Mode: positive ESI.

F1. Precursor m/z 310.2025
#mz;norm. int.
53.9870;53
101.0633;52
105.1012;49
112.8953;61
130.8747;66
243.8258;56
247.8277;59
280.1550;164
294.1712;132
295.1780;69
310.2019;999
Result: Ion formula C18H24N5+; adduct and structure open. This scan alone may not settle the call. Eluted at 1.7 min.

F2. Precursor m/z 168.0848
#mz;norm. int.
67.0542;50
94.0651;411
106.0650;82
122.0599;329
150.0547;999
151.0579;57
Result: Likely formula C8H10N2O2 ([M+H]+, ion C8H11N2O2+). What was isolated is the M+1 isotope of that ion. Estimated probability 0.71. Eluted at 1.7 min.

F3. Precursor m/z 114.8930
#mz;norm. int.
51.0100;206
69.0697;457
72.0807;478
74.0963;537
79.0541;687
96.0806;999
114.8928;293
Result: Not annotated. Eluted at 1.7 min.

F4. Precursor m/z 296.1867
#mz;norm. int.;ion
225.1258;8;
237.1254;9;
239.1286;59;C14H15N4+ (C3H7N lost)
252.1360;14;
253.1443;41;C15H17N4+ (C2H5N lost)
266.1393;194;C15H16N5+ (C2H6 lost)
280.1548;30;C16H18N5+ (CH4 lost)
281.1627;185;C16H19N5+•
296.1861;999;C17H22N5+ precursor
Result: Ion formula probably C17H22N5+. Estimated probability 0.67. Eluted at 1.7 min.

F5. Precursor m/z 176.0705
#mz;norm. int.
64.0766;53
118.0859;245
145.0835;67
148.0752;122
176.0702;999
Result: Likely formula C10H9NO2 ([M+H]+, ion C10H10NO2+). Eluted at 1.8 min.

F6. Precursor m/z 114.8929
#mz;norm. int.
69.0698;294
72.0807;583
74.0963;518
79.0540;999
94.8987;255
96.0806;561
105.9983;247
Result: No confident match or formula. Eluted at 1.8 min.

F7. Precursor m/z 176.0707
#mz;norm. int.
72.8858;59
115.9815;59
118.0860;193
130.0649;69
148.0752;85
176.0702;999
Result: Likely formula C10H9NO2 ([M+H]+, ion C10H10NO2+). Eluted at 1.9 min.

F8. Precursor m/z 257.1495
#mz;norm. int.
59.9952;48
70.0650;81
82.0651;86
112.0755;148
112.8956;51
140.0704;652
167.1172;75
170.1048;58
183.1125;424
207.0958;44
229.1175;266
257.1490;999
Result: Losses from the precursor: C2H4 to 229.1175. Low-mass fragments fit 140.0704 C7H10NO2+, 112.0755 C6H10NO+, 82.0651 C5H8N+, 70.0650 C4H8N+. Eluted at 1.9 min.

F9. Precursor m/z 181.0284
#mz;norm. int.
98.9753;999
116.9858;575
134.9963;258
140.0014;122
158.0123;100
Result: Probably not a sample metabolite as such: calcium adduct ion, CaC6H9N2O2+. Estimated probability 0.89. Eluted at 2.0 min.

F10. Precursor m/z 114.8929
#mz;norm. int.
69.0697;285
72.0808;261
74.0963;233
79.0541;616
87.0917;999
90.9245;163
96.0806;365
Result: No annotation. Eluted at 2.0 min.

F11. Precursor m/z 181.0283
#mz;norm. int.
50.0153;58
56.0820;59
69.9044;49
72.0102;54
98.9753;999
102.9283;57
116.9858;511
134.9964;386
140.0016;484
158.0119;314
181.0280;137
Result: Probably not a sample metabolite as such: calcium adduct ion, CaC6H9N2O2+. Estimated probability 0.89. Eluted at 2.1 min.

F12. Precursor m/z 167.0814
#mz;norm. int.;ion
80.0493;70;C5H6N+ (C3H5NO2 lost)
94.0651;445;C6H8N+ (C2H3NO2 lost)
104.0070;42;
112.0647;40;
121.0754;66;C7H9N2+ (CH2O2 lost)
122.0599;447;C7H8NO+ (CH3NO lost)
124.9754;46;
149.0704;273;C8H9N2O+ (H2O lost)
150.0546;999;C8H8NO2+ (NH3 lost)
151.8253;41;
160.0669;45;
167.0811;319;C8H11N2O2+ precursor
Result: Likely formula C8H10N2O2 ([M+H]+, ion C8H11N2O2+). Estimated probability 0.75. Eluted at 2.1 min.
Ranked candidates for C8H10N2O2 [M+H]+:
- 5-(hydroxymethyl)-4-methanimidoyl-2-methylpyridin-3-ol, Cc1ncc(CO)c(C=N)c1O 0.12
- Cc1ncc(CN)c(C=O)c1O (in silico) 0.03
- not listed 0.85

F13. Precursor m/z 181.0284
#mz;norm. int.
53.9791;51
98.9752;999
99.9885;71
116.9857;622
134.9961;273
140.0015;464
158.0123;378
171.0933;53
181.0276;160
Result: Probably not a sample metabolite as such: calcium adduct ion, CaC6H9N2O2+. Estimated probability 0.89. Eluted at 2.1 min.

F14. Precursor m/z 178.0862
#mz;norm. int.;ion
57.0250;45;
62.0583;47;
76.9160;52;
77.9632;56;
86.9688;47;
88.9308;53;
91.0542;281;C7H7+ (C3H5NO2 lost)
93.9635;48;
94.9731;48;
110.9792;51;
119.0488;142;C8H7O+ (C2H5NO lost)
135.0437;80;C8H7O2+ (C2H5N lost)
137.0594;69;C8H9O2+ (C2H3N lost)
143.0489;67;C10H7O+ (H2O + NH3 lost)
163.0628;95;C9H9NO2+•
178.0859;999;C10H12NO2+ precursor
Result: Likely formula C10H11NO2 ([M+H]+, ion C10H12NO2+). Estimated probability 0.81. Eluted at 2.2 min.
Ranked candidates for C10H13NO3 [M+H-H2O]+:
- N-Acetyldopamine, CC(=O)NCCc1ccc(O)c(O)c1 0.17
- not listed 0.83

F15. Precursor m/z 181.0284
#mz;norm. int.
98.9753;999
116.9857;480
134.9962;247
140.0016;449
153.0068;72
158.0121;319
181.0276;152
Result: Probably not a sample metabolite as such: calcium adduct ion, CaC6H9N2O2+. Estimated probability 0.89. Eluted at 2.2 min.

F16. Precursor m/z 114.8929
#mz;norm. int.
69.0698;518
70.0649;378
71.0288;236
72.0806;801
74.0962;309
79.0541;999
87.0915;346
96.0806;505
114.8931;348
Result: No annotation. Eluted at 2.3 min.

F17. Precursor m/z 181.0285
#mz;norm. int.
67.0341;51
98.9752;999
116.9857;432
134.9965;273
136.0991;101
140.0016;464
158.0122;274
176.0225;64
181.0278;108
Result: Probably not a sample metabolite as such: calcium adduct ion, CaC6H9N2O2+. Estimated probability 0.89. Eluted at 2.3 min.

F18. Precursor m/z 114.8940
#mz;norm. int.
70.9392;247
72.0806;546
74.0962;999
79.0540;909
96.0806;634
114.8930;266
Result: Unassigned. Eluted at 2.4 min.

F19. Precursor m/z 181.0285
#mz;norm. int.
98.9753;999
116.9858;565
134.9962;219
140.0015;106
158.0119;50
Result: Probably not a sample metabolite as such: calcium adduct ion, CaC6H9N2O2+. Estimated probability 0.89. Eluted at 2.4 min.

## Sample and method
Mass spectrometer: Thermo Fusion
Run type: standard
Method: positive ion mode
Material: metabolite standards
Project: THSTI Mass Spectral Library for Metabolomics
Tags: metabolomics, standards
